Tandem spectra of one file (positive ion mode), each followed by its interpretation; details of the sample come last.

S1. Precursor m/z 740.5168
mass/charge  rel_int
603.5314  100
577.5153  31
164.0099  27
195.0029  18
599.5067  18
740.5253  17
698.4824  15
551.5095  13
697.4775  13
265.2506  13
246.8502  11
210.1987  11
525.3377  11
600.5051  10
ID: A weak lead: PE 34:1, C39H76NO8P, [M+Na]+. Another ion of the same compound would help confirm this. Estimated probability 0.57. Retention time: 180 s.
Peaks:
  m/z 195.0029 C3H9NaO6P+
  m/z 551.5095 C35H67O4+
  m/z 599.5067 C37H68NaO4+
  m/z 697.4775 C37H71NaO8P+ loss of C2H5N
  m/z 740.5253 C39H76NNaO8P+ (precursor)

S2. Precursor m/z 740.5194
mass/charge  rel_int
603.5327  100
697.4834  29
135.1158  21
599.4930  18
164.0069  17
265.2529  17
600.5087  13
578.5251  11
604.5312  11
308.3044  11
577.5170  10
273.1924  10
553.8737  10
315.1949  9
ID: Ranked ion formulas (unconfirmed): C39H76NNaO8P+ (score 0.16, explains 88%). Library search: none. Retention time: 436 s.

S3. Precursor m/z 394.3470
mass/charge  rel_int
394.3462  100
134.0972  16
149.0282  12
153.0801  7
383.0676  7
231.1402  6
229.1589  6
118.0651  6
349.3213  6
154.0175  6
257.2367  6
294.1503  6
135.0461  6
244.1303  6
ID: Ion formula probably C28H44N+. This scan alone may not settle the call. Retention time: 1124 s.

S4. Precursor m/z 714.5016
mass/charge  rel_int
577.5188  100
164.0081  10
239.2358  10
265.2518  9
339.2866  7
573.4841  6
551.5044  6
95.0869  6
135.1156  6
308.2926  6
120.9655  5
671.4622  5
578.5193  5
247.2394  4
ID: Ion formula probably C39H73NO8P+. Estimated probability 0.85. Retention time: 194 s.
Peaks:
  m/z 95.0869 C7H11+
  m/z 135.1156 C10H15+
  m/z 239.2358 C16H31O+
  m/z 247.2394 C18H31+
  m/z 265.2518 C18H33O+
  m/z 308.2926 C20H38NO+
  m/z 339.2866 C21H39O3+
  m/z 551.5044 C35H67O4+
  m/z 573.4841 C37H65O4+
  m/z 577.5188 C37H69O4+
  m/z 671.4622 C37H68O8P+ loss of C2H5N

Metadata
Acquired on: maXis
Study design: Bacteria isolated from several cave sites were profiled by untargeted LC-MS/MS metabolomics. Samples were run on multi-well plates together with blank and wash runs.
Run details: run type: blank
Title: Cave Bacteria Metabolic Profiling
